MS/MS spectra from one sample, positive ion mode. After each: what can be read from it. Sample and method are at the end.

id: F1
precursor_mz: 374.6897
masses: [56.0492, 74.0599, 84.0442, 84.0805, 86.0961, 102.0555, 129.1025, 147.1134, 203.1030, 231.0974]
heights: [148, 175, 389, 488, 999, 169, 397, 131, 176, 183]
Small ions: 147.1134 C6H15N2O2+, 129.1025 C6H13N2O+, 102.0555 C4H8NO2+, 86.0961 C5H12N+, 84.0805 C5H10N+, 84.0442 C4H6NO+, 74.0599 C3H8NO+, 56.0492 C3H6N+. RT = 315 s

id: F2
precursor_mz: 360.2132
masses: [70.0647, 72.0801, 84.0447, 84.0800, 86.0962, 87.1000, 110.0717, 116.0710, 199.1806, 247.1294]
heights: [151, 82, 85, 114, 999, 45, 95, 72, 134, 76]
Likely formula C16H29N3O6 ([M+H]+, ion C16H30N3O6+). RT = 390 s.
Assigned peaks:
  70.0647 C4H8N+
  72.0801 C4H10N+
  84.0447 C4H6NO+
  84.0800 C5H10N+
  86.0962 C5H12N+
  110.0717 C5H8N3+
  116.0710 C5H10NO2+
  199.1806 C11H23N2O+
  247.1294 C10H19N2O5+
Ranked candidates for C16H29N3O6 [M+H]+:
  Ile-Ile-Asp, CCC(C)C(N)C(=O)NC(C(=O)NC(CC(=O)O)C(=O)O)C(C)CC (11%)
  Ile-Leu-Asp, CCC(C)C(N)C(=O)NC(CC(C)C)C(=O)NC(CC(=O)O)C(=O)O (9%)
  Leu-Ile-Asp, CCC(C)C(NC(=O)C(N)CC(C)C)C(=O)NC(CC(=O)O)C(=O)O (8%)
  Leu-Leu-Asp, CC(C)CC(N)C(=O)NC(CC(C)C)C(=O)NC(CC(=O)O)C(=O)O (6%)
  not listed (66%)

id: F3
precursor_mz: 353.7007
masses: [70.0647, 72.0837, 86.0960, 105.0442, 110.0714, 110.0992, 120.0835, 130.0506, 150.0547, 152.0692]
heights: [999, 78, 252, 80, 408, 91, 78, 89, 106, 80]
Small ions: 130.0506 C5H8NO3+, 110.0714 C5H8N3+, 105.0442 C6H5N2+, 86.0960 C5H12N+, 70.0647 C4H8N+. RT = 525 s

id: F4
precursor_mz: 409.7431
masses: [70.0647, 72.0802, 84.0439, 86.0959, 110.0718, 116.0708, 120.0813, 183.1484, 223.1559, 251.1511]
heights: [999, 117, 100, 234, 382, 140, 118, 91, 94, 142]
Small ions: 120.0813 C8H10N+, 116.0708 C5H10NO2+, 86.0959 C5H12N+, 84.0439 C4H6NO+, 70.0647 C4H8N+. RT = 533 s

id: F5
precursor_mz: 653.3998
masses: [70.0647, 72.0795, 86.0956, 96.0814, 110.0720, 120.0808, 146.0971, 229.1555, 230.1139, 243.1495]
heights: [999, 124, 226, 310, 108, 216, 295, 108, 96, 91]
Small ions: 146.0971 C10H12N+, 120.0808 C8H10N+, 96.0814 C6H10N+, 70.0647 C4H8N+. RT = 575 s

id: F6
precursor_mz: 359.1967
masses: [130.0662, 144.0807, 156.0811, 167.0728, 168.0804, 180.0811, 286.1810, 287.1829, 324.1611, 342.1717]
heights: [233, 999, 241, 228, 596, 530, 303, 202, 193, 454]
Likely formula C20H26N2O4 ([M+H]+, ion C20H27N2O4+). RT = 588 s.
Assigned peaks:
  130.0662 C9H8N+
  144.0807 C10H10N+
  156.0811 C11H10N+
  167.0728 C12H9N+•
  168.0804 C12H10N+
  180.0811 C13H10N+
  286.1810 C18H24NO2+ (loss of C2H3NO2)
  342.1717 C20H24NO4+ (loss of NH3)
Ranked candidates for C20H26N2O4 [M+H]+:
  O=C(O)CCCCCCCC1NC(C(=O)O)Cc2c1[nH]c1ccccc21 (in silico) (15%)
  not listed (85%)

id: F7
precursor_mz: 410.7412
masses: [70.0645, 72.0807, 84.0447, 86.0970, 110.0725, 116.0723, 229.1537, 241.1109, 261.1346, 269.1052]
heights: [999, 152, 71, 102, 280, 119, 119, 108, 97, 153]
Small ions: 86.0970 C5H12N+, 84.0447 C4H6NO+, 72.0807 C4H10N+. RT = 593 s

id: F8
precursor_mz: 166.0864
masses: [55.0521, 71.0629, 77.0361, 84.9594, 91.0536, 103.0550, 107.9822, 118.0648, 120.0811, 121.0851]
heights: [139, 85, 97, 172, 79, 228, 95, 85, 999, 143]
Tentative composition C9H12NO2+. This spectrum alone may not be enough to confirm it. RT = 608 s.
Assigned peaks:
  91.0536 C7H7+ (loss of C2H5NO2)
  103.0550 C8H7+ (loss of CH5NO2)
  118.0648 C8H8N+ (loss of CH4O2)
  120.0811 C8H10N+ (loss of CH2O2)
Ranked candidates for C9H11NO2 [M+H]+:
  Phenylalanine, NC(Cc1ccccc1)C(=O)O (46%)
  not listed (54%)

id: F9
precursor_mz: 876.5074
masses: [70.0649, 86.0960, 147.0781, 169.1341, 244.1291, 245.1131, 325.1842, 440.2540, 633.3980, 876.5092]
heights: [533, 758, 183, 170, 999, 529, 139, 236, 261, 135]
Small ions: 169.1341 C9H17N2O+, 86.0960 C5H12N+, 70.0649 C4H8N+. RT = 621 s

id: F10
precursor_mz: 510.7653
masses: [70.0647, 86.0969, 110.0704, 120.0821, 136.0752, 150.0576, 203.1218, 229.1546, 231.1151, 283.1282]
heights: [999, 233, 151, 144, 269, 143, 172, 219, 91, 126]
Small ions: 86.0969 C5H12N+, 70.0647 C4H8N+. RT = 624 s

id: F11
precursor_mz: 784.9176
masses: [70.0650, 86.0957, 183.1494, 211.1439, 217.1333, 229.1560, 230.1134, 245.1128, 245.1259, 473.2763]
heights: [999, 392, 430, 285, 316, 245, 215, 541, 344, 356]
Small ions: 70.0650 C4H8N+. RT = 660 s

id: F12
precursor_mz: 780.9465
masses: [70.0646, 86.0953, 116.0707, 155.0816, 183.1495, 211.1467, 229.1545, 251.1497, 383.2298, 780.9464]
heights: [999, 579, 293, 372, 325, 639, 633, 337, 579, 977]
Small ions: 155.0816 C7H11N2O2+, 116.0707 C5H10NO2+, 70.0646 C4H8N+. RT = 666 s

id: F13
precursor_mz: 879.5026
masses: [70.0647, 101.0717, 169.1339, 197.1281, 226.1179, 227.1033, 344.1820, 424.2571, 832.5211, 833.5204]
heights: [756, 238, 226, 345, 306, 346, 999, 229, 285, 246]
Small ions: 169.1339 C9H17N2O+, 70.0647 C4H8N+. RT = 672 s

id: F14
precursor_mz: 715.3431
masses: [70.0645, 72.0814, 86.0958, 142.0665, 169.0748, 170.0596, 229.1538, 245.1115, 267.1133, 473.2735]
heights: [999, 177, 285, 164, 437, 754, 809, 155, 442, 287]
Small ions: 72.0814 C4H10N+. RT = 680 s

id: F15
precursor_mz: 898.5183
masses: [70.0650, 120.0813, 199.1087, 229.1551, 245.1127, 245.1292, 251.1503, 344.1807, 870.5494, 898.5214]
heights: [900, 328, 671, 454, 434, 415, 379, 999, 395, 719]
Small ions: 120.0813 C8H10N+, 70.0650 C4H8N+. RT = 681 s

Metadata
Species: Pseudomonas aeruginosa
Acquired on: timsTOF Pro
Method: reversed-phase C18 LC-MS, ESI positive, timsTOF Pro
Medium: LB medium
Time: grown to OD600 about 2
Extract: methanol
Strain: isolate CH2682
Material: bacterial cell pellet
Title: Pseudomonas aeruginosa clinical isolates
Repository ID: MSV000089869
